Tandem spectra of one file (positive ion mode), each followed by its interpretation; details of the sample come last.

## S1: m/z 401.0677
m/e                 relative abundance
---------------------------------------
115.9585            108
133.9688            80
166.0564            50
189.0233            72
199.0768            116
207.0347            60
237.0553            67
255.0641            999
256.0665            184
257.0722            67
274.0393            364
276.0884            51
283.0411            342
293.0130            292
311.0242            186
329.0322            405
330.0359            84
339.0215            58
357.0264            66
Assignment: Candidate ion formulas, none certain: C14H18N4O6PS+ 0.09. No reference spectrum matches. It comes off at 3.9 min.

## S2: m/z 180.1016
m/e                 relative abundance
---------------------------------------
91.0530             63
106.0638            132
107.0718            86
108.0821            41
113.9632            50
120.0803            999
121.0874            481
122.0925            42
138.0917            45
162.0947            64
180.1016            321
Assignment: Best ion formula, uncertain: C10H14NO2+. This spectrum alone may not be enough to confirm it. Confidence 0.79. It comes off at 4.2 min.
Peaks: 180.1016: C10H14NO2+ (precursor); 138.0917: C8H12NO+ (loss of C2H2O); 121.0874: C8H11N+•; 120.0803: C8H10N+ (loss of C2H4O2)

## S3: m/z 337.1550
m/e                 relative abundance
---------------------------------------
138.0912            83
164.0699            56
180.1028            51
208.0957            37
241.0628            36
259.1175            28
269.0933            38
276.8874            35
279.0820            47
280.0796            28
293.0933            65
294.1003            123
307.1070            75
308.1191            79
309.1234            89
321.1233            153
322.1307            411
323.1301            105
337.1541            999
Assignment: Ion C20H21N2O3+, likely [M+H]+ of C20H20N2O3; structure open. Confidence 0.77. It comes off at 4.2 min.
Peaks: 337.1541: C20H21N2O3+ (precursor); 322.1307: C19H18N2O3+•; 321.1233: C19H17N2O3+ (loss of CH4); 309.1234: C18H17N2O3+ (loss of C2H4); 307.1070: C18H15N2O3+ (loss of C2H6); 294.1003: C17H14N2O3+•; 208.0957: C11H14NO3+ (loss of C9H7N); 164.0699: C9H10NO2+ (loss of C11H11NO); 138.0912: C8H12NO+ (loss of C12H9NO2)

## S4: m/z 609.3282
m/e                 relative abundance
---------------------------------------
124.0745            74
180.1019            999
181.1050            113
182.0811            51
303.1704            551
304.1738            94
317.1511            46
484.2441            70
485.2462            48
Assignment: Ion C33H45N4O7+, likely [M+H]+ of C33H44N4O7; structure open. Class: Tetrapyrroles and derivatives. Confidence 0.87. It comes off at 4.4 min.
Possible structures for C33H44N4O7 [M+H]+ (probability): CCC1=C(C)C(Cc2[nH]c(Cc3[nH]c(CC4NC(=O)C(C)=C4CCO)c(C)c3CCC(=O)O)c(CCC(=O)O)c2C)NC1=O 0.30; CC=C1C(=O)NC(Cc2[nH]c(Cc3[nH]c(=CC4NC(=O)C(C)C4CC)c(=CO)c3CCC(=O)O)c(CCC(=O)O)c2C)C1C 0.04; CCC1C(=O)NC(Cc2[nH]c(Cc3[nH]c(C=C4NC(=O)C(C)C4CC)c(C)c3CCC(=O)O)c(CCC(=O)O)c2C)C1=CO 0.04; something else 0.62
Peaks: 484.2441: C26H34N3O6+ (loss of C7H11NO); 303.1704: C17H23N2O3+; 182.0811: C9H12NO3+; 180.1019: C10H14NO2+; 124.0745: C7H10NO+

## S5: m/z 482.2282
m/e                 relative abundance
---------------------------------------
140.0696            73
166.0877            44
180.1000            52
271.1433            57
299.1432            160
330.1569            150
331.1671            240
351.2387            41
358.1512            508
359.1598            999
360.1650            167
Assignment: Ion C26H32N3O6+, likely [M+H]+ of C26H31N3O6; structure open. Class: Tetrapyrroles and derivatives. Confidence 0.78. It comes off at 4.4 min.
Peaks: 359.1598: C19H23N2O5+ (loss of C7H9NO); 358.1512: C19H22N2O5+•; 330.1569: C18H22N2O4+•; 299.1432: C22H19O+ (loss of C4H13N3O5); 271.1433: C16H19N2O2+; 140.0696: C7H10NO2+

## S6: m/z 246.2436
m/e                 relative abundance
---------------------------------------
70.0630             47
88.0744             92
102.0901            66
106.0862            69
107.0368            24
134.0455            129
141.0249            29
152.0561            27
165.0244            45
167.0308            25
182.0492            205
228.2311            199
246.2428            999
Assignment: Best ion formula, uncertain: C14H32NO2+. A better scan would help confirm this. It comes off at 4.4 min.

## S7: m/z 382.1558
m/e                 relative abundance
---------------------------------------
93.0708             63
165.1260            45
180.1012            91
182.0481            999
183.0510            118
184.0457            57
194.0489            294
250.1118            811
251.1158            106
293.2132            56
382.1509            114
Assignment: Likely CSc1nc(NCC=C(C)C)c2ncn(C3OC(CO)C(O)C3O)c2n1 (C16H23N5O4S, [M+H]+). Class: Purine nucleosides. Confidence 0.74. It comes off at 4.5 min.
Possible structures for C16H23N5O4S [M+H]+ (probability): CSc1nc(NCC=C(C)C)c2ncn(C3OC(CO)C(O)C3O)c2n1 0.74; something else 0.26
Peaks: 382.1509: C16H24N5O4S+ (precursor); 250.1118: C11H16N5S+ (loss of C5H8O4); 194.0489: C7H8N5S+ (loss of C9H16O4); 184.0457: C5H6N5O3+ (loss of C11H18OS); 180.1012: C10H14NO2+

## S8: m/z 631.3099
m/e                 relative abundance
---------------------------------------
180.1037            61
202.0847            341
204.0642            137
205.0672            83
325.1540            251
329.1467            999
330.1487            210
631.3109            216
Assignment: Best ion formula, uncertain: C33H44N4NaO7+. Confidence 0.51. It comes off at 4.5 min.
Possible structures for C33H44N4O7 [M+Na]+ (probability): CCC1=C(C)C(Cc2[nH]c(Cc3[nH]c(CC4NC(=O)C(C)=C4CCO)c(C)c3CCC(=O)O)c(CCC(=O)O)c2C)NC1=O 0.25; something else 0.75
Peaks: 631.3109: C33H44N4NaO7+ (precursor); 329.1467: C16H22N2NaO4+; 325.1540: C19H21N2O3+; 205.0672: C6H14NaO6+; 204.0642: C11H10NO3+; 202.0847: C10H10N4O+•

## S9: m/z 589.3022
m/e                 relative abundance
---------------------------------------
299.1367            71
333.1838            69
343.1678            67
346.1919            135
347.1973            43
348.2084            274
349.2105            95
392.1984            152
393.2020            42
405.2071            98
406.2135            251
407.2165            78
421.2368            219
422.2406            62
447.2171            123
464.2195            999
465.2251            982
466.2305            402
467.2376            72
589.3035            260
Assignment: Ion C33H41N4O6+, likely [M+H]+ of C33H40N4O6; structure open. Class: Tetrapyrroles and derivatives. Confidence 0.87. It comes off at 4.6 min.
Possible structures for C33H40N4O6 [M+H]+ (probability): CC=C1C(=CC2=NC(=Cc3[nH]c(CC4NC(=O)C(CC)=C4C)c(C)c3CCC(=O)O)C(CCC(=O)O)=C2C)NC(=O)C1C (in silico) 0.13; something else 0.87
Peaks: 589.3035: C33H41N4O6+ (precursor); 465.2251: C28H33O6+ (loss of C5H8N4); 464.2195: C31H30NO3+ (loss of C2H11N3O3); 447.2171: C28H31O5+ (loss of C5H10N4O); 348.2084: C24H28O2+•; 343.1678: C24H23O2+; 333.1838: C23H25O2+

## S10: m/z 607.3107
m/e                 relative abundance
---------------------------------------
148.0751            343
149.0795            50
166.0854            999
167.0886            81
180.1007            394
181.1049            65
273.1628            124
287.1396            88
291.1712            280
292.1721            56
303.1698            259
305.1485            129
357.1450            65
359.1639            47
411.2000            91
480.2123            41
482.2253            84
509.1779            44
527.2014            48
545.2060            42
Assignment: Best ion formula, uncertain: C33H43N4O7+. Confidence 0.88. It comes off at 4.7 min.
Peaks: 480.2123: C26H30N3O6+ (loss of C7H13NO); 411.2000: C22H27N4O4+ (loss of C11H16O3); 359.1639: C24H23O3+; 357.1450: C19H21N2O5+; 305.1485: C16H21N2O4+; 303.1698: C17H23N2O3+; 291.1712: C19H21N3+•; 273.1628: C21H21+; 180.1007: C10H14NO2+; 166.0854: C9H12NO2+; 148.0751: C9H10NO+

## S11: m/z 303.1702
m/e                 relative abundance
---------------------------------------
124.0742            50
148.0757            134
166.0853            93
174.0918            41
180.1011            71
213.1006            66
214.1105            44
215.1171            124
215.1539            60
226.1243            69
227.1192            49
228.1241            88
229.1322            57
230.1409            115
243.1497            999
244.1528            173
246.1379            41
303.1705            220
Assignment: Composition C17H23N2O3+; not identified further. It comes off at 4.7 min.

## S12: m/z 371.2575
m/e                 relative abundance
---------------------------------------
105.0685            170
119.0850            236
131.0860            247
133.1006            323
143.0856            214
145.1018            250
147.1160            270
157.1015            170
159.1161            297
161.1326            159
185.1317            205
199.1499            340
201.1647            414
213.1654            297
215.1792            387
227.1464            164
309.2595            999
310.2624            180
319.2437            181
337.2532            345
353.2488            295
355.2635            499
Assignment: Composition C24H35O3+; not identified further. It comes off at 4.9 min.

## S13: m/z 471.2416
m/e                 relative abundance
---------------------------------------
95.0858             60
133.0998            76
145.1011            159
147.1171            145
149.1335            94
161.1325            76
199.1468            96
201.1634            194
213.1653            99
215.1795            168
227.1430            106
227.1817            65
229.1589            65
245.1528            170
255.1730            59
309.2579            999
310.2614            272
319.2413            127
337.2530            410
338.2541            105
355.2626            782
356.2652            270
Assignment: Ion C24H39O7S+, likely [M+H]+ of C24H38O7S; structure open. It comes off at 4.9 min.

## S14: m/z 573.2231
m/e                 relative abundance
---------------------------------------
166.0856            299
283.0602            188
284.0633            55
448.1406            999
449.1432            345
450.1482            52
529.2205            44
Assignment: Candidate ion formulas, none certain: C24H37N4O10S+ 0.09. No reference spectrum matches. It comes off at 4.9 min.

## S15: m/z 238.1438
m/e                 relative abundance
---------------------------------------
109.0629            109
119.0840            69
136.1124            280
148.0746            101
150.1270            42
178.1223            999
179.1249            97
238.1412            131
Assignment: Ion C13H20NO3+, likely [M+H]+ of C13H19NO3; structure open. Confidence 0.85. It comes off at 5.0 min.
Peaks: 238.1412: C13H20NO3+ (precursor); 178.1223: C11H16NO+ (loss of C2H4O2); 150.1270: C10H16N+ (loss of C3H4O3); 148.0746: C9H10NO+ (loss of C4H10O2); 136.1124: C9H14N+ (loss of C4H6O3)

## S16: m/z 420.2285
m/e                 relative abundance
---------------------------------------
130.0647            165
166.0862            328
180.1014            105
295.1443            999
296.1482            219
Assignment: Best ion formula, uncertain: C25H30N3O3+. Confidence 0.61. It comes off at 5.0 min.
Peaks: 295.1443: C18H19N2O2+ (loss of C7H11NO); 180.1014: C10H14NO2+; 166.0862: C9H12NO2+; 130.0647: C9H8N+

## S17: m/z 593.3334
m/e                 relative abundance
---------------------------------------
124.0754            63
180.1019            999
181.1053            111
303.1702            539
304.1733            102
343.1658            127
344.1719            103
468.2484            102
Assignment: Tentatively Urobilinogen, CCC1=C(C)C(Cc2[nH]c(Cc3[nH]c(CC4NC(=O)C(C)=C4CC)c(C)c3CCC(=O)O)c(CCC(=O)O)c2C)NC1=O (C33H44N4O6, [M+H]+). Class: Tetrapyrroles and derivatives. Confidence 0.69. It comes off at 5.3 min.
Possible structures for C33H44N4O6 [M+H]+ (probability): Urobilinogen, CCC1=C(C)C(Cc2[nH]c(Cc3[nH]c(CC4NC(=O)C(C)=C4CC)c(C)c3CCC(=O)O)c(CCC(=O)O)c2C)NC1=O 0.69; CCC1=C(C)C(Cc2[nH]c(Cc3[nH]c(CC4NC(=O)C(CC)=C4C)c(C)c3CCC(=O)O)c(CCC(=O)O)c2C)NC1=O 0.06; something else 0.25
Peaks: 468.2484: C26H34N3O5+ (loss of C7H11NO); 344.1719: C19H24N2O4+•; 343.1658: C19H23N2O4+; 303.1702: C17H23N2O3+; 180.1019: C10H14NO2+; 124.0754: C7H10NO+

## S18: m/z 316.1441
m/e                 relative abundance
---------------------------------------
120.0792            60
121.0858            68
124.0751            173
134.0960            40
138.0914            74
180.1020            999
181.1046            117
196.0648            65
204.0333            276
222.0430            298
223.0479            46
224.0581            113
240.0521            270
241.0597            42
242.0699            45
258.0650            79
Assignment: Probably not a sample metabolite as such: calcium adduct ion, CaC13H26NO5+. Confidence 0.51. It comes off at 5.3 min.

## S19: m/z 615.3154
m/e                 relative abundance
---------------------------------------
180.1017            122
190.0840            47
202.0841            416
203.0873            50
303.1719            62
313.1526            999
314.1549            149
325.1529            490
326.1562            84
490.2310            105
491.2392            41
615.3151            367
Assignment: Likely Urobilinogen, CCC1=C(C)C(Cc2[nH]c(Cc3[nH]c(CC4NC(=O)C(C)=C4CC)c(C)c3CCC(=O)O)c(CCC(=O)O)c2C)NC1=O (C33H44N4O6, [M+Na]+). Class: Tetrapyrroles and derivatives. Confidence 0.71. It comes off at 5.3 min.
Possible structures for C33H44N4O6 [M+Na]+ (probability): Urobilinogen, CCC1=C(C)C(Cc2[nH]c(Cc3[nH]c(CC4NC(=O)C(C)=C4CC)c(C)c3CCC(=O)O)c(CCC(=O)O)c2C)NC1=O 0.71; CCC1=C(C)C(Cc2[nH]c(Cc3[nH]c(CC4NC(=O)C(CC)=C4C)c(C)c3CCC(=O)O)c(CCC(=O)O)c2C)NC1=O 0.08; something else 0.21
Peaks: 615.3151: C33H44N4NaO6+ (precursor); 491.2392: C28H36NaO6+ (loss of C5H8N4); 325.1529: C19H21N2O3+; 313.1526: C16H22N2NaO3+; 303.1719: C20H24NaO+; 202.0841: C10H13NNaO2+; 190.0840: C9H13NNaO2+; 180.1017: C10H14NO2+

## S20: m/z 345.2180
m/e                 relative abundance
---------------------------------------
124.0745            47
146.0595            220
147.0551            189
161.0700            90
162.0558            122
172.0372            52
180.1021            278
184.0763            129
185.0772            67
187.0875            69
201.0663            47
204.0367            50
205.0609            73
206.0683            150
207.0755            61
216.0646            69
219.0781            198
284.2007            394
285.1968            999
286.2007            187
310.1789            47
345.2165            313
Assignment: Composition C20H29N2O3+; not identified further. A better scan would help confirm this. It comes off at 5.3 min.

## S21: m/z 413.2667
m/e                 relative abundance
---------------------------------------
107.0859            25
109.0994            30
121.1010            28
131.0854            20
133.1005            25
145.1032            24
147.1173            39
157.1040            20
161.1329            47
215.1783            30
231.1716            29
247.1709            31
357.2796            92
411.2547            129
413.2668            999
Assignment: Composition C24H38NaO4+; not identified further. It comes off at 5.5 min.

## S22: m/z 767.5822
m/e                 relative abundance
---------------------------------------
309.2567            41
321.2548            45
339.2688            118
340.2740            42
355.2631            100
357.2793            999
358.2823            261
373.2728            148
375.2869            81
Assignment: [M+H]+ of C48H78O7; a weak lead is CC(CCC(=O)OC1CCC2(C)C(CCC3C2CC(O)C2(C)C(C(C)CCC(=O)O)CCC32)C1)C1CCC2C3CCC4CC(O)CCC4(C)C3CC(O)C12C or something close to it. Class: Steroids and steroid derivatives. Confidence 0.52. It comes off at 5.6 min.
Possible structures for C48H78O7 [M+H]+ (probability): CC(CCC(=O)OC1CCC2(C)C(C1)CC(O)C1C2CCC2(C)C(C(C)CCC(=O)O)CCC12)C1CCC2C3C(O)CC4CC(O)CCC4(C)C3CCC12C 0.12; CC(CCC(=O)OC1CCC2(C)C(CCC3C2CC(O)C2(C)C(C(C)CCC(=O)O)CCC32)C1)C1CCC2C3CCC4CC(O)CCC4(C)C3CC(O)C12C 0.08; CC(CCC(=O)O)C1CCC2C3C(O)CC4CC(OC(=O)CCC(C)C5CCC6C7CCC8CC(O)CCC8(C)C7CC(O)C56C)CCC4(C)C3CCC12C 0.03; CC(CCC(=O)OC1CCC2(C)C(C1)CC(O)C1C2CCC2(C)C(C(C)CCC(=O)O)CCC12)C1CCC2C3CC(O)C4CC(O)CCC4(C)C3CCC12C 0.03; CC(CCC(=O)OC1CC2CC(O)CCC2(C)C2CCC3(C)C(C(C)CCC(=O)O)CCC3C12)C1CCC2C3C(O)CC4CC(O)CCC4(C)C3CCC12C 0.03; something else 0.71
Peaks: 375.2869: C24H39O3+; 373.2728: C24H37O3+; 357.2793: C24H37O2+; 355.2631: C24H35O2+; 339.2688: C24H35O+; 309.2567: C23H33+

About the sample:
Species: Acinonyx jubatus
Instrument: maXis
Material: feces
Treatment: diet transition phase 3
Method: C18 UHPLC, maXis Q-TOF, positive mode
Extract: 50% methanol
Project: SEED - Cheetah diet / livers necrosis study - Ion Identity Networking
Keywords: cheetah, liver, diet, food, fecal
